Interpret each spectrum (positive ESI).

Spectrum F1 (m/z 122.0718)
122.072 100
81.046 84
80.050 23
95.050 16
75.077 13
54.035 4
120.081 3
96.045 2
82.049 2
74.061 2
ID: By mass alone: 81.046 C4H5N2+, 80.050 C5H6N+. Candidate ion formulas, none certain: C6H8N3+, score 0.34. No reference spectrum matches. Observed at 124 s.

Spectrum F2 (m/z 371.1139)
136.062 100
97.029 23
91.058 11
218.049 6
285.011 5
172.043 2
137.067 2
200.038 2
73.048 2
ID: Likely s-adenosyl-l-cysteine, Nc1ncnc2c1ncn2C1OC(CSCC(N)C(=O)O)C(O)C1O (C13H18N6O5S, [M+H]+). Class: 5'-deoxyribonucleosides. Observed at 128 s.
Ranked candidates for C13H18N6O5S [M+H]+: s-adenosyl-l-cysteine, Nc1ncnc2c1ncn2C1OC(CSCC(N)C(=O)O)C(O)C1O 0.71 | not listed 0.29
Peak assignments: 91.058 C4H11S+ | 97.029 C5H5O2+

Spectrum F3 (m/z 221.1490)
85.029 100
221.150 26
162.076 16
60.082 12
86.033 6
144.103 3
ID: Neutral losses: C3H9N to 162.076. By mass alone: 60.082 C3H10N+. Candidate ion formulas, none certain: C9H21N2O4+, score 0.46. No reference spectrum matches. Observed at 131 s.

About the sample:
Source: Homo sapiens
Mass spectrometer: Q Exactive
This injection: material: cultured cells
Study: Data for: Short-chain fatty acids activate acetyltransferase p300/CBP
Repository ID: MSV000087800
